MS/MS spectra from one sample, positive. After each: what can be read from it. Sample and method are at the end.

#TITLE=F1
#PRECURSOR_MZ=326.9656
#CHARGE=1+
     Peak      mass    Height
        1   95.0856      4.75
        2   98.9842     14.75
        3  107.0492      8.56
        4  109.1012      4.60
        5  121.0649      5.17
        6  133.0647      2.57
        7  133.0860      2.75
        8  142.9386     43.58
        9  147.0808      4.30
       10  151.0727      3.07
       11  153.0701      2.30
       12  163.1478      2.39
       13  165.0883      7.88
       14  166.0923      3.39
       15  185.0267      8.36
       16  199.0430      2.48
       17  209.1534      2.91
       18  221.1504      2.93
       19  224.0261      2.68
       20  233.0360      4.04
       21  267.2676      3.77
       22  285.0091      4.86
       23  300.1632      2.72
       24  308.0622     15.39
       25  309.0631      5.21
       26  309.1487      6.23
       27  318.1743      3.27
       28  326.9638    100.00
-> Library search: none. Formula: undetermined. Small ions: 121.0649 C8H9O+, 109.1012 C8H13+, 107.0492 C7H7O+, 95.0856 C7H11+. It comes off at 454 s.

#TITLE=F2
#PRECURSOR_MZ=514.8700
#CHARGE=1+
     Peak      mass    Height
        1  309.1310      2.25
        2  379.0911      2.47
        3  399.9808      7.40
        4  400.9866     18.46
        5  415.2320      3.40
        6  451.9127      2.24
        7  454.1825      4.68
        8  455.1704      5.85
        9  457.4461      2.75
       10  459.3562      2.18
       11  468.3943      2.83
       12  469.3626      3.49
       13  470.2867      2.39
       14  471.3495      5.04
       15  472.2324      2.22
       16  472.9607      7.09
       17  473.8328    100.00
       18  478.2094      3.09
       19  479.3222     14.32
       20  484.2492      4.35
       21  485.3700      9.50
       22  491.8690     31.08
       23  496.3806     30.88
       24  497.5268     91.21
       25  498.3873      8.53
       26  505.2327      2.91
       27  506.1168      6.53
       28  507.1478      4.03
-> Likely inorganic or metal-containing ion. This scan alone may not settle the call. Confidence 0.78. It comes off at 409 s.

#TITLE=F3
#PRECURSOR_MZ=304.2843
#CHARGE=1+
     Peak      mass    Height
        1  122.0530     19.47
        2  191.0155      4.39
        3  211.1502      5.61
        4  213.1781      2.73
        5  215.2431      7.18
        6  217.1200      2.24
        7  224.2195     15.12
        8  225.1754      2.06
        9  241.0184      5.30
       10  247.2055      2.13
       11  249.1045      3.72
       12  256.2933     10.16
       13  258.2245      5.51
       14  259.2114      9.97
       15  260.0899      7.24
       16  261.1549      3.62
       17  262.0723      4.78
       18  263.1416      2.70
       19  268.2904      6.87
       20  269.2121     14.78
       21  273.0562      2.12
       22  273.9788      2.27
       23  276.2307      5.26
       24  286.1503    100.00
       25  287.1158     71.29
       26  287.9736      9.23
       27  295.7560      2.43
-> The ion is C17H38NO3+. This scan alone may not settle the call. Much of the strong signal is not assigned to this ion. It comes off at 439 s.

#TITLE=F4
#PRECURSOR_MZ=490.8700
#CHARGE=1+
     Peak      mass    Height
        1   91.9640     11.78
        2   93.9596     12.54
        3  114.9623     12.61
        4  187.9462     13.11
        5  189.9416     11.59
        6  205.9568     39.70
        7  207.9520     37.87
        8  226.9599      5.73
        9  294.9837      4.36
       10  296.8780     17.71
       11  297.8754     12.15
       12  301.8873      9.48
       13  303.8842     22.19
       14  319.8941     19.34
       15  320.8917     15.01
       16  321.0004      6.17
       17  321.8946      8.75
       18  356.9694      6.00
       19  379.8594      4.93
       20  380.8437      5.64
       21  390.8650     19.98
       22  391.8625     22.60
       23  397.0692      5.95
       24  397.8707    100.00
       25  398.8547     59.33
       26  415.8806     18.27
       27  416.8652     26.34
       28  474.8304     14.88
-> Likely inorganic or metal-containing ion. Confidence 0.80. It comes off at 386 s.

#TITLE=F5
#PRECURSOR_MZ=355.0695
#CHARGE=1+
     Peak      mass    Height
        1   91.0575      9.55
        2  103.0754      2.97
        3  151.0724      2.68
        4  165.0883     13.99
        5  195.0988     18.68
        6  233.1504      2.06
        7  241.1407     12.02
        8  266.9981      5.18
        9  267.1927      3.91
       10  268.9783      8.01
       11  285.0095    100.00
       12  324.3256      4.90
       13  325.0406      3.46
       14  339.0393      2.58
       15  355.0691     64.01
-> Likely siloxane background ion. Confidence 0.95. It comes off at 424 s.

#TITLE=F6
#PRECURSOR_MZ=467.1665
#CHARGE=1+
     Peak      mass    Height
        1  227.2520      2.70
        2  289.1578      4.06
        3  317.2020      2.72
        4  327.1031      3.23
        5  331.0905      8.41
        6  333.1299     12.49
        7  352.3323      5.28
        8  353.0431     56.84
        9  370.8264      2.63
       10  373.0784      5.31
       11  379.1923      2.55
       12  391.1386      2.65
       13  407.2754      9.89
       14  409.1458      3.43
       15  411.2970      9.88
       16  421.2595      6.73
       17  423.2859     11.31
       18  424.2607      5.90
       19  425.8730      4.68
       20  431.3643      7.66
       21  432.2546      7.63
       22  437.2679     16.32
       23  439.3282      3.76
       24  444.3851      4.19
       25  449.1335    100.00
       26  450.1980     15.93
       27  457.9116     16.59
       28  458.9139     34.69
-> Tentative composition C24H28NaO8+. This scan alone may not settle the call. Much of the strong signal is not assigned to this ion. It comes off at 427 s.

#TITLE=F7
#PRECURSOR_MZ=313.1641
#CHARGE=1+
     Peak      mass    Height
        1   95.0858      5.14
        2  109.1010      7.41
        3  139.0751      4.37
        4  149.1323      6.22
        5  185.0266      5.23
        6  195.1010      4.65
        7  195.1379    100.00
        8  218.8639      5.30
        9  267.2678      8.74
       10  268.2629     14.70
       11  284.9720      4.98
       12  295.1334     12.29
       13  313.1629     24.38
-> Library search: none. Tentative formulas, best first: C16H25O6+ (56% of fragment height). Small ions: 149.1323 C11H17+, 109.1010 C8H13+, 95.0858 C7H11+. It comes off at 398 s.

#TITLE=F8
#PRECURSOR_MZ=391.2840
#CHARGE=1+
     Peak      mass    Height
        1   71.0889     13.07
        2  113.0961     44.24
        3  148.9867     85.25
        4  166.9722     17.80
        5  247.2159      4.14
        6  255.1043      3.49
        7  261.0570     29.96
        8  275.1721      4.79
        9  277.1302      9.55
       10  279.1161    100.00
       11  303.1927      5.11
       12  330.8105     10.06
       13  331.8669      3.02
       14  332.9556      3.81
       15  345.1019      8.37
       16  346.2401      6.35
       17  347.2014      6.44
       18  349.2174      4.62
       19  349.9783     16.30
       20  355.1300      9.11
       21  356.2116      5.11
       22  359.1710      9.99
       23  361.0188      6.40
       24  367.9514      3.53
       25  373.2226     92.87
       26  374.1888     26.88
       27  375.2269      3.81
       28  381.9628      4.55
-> Tentative composition C24H39O4+. Much of the strong signal is not assigned to this ion. It comes off at 417 s.

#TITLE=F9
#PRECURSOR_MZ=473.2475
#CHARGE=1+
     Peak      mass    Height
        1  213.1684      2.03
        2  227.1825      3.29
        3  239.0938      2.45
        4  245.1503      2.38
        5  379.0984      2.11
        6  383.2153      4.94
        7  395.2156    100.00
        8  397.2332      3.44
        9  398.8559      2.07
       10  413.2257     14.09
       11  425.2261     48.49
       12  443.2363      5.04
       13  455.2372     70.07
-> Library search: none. Formula: undetermined. Neutral losses: H2O to 455.2372, C2H4O2 to 413.2257. It comes off at 452 s.

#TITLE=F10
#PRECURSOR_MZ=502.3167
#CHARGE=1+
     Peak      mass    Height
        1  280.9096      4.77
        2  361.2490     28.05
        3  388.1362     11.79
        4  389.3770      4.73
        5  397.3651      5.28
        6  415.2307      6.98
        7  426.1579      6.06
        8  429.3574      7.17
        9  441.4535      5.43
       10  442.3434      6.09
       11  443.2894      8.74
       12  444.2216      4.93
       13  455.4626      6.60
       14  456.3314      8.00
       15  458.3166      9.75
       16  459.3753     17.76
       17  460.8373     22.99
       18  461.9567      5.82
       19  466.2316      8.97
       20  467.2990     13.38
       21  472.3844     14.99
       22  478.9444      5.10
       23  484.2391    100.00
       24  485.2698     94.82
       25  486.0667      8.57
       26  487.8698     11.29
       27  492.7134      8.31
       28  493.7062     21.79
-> Tentative composition C29H44NO6+. This scan alone may not settle the call. Much of the strong signal is not assigned to this ion. It comes off at 446 s.

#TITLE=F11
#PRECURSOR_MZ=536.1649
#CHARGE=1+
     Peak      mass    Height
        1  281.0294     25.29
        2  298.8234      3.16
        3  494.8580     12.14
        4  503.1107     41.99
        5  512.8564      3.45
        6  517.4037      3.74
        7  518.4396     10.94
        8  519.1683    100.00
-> Likely siloxane background ion. This scan alone may not settle the call. Confidence 0.93. It comes off at 452 s.

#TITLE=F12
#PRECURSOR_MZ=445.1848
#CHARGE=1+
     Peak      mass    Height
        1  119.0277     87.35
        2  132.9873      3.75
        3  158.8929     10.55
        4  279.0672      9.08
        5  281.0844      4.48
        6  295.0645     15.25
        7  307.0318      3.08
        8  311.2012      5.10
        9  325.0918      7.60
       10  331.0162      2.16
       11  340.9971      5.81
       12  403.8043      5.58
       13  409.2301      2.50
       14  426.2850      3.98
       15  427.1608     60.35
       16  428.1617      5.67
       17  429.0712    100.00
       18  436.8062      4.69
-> The ion is C24H29O8+. This scan alone may not settle the call. Much of the strong signal is not assigned to this ion. It comes off at 420 s.

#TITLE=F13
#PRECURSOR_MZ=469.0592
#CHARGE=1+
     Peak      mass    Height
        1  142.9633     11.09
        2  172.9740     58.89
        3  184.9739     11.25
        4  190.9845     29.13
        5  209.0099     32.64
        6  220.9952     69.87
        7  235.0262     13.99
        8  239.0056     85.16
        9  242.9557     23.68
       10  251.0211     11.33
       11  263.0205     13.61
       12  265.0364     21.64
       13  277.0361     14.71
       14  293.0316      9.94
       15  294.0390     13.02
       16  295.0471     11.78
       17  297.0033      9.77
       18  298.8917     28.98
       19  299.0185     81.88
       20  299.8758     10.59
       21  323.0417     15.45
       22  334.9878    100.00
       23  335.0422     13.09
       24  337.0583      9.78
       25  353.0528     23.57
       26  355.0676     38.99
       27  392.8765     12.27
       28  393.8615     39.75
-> Likely metal adduct ion. Confidence 0.51. It comes off at 395 s.

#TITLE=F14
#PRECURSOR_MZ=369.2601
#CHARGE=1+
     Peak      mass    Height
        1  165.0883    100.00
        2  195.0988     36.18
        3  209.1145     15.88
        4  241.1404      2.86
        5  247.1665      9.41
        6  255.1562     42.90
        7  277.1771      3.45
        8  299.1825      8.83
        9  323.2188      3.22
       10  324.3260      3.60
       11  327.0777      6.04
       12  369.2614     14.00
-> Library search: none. Formula: undetermined. It comes off at 392 s.

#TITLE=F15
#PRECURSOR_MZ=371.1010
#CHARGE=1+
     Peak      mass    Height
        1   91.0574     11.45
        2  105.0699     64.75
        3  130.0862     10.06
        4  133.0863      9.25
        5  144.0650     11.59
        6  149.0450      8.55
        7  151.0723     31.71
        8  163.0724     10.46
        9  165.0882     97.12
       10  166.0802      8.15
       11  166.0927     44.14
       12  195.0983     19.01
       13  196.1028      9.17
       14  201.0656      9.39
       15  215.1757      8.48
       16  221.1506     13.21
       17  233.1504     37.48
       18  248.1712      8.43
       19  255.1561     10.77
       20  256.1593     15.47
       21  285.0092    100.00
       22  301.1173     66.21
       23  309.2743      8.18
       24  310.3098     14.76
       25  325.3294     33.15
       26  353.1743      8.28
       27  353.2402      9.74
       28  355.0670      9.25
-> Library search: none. Formula: undetermined. Small ions: 144.0650 C6H10NO3+, 133.0863 C6H13O3+, 130.0862 C6H12NO2+, 105.0699 C8H9+. It comes off at 433 s.

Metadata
Sample origin: Homo sapiens
Instrument: LTQ Orbitrap Velos
Preparation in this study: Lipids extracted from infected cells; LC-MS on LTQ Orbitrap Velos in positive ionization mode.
Treatment: mock infection
Time: 12 h post-infection
Dose: MOI 5
Method: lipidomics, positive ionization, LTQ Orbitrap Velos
Material: cells
Strain: 2B4
Data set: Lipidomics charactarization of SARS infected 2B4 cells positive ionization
Tags: proteomics
Accession: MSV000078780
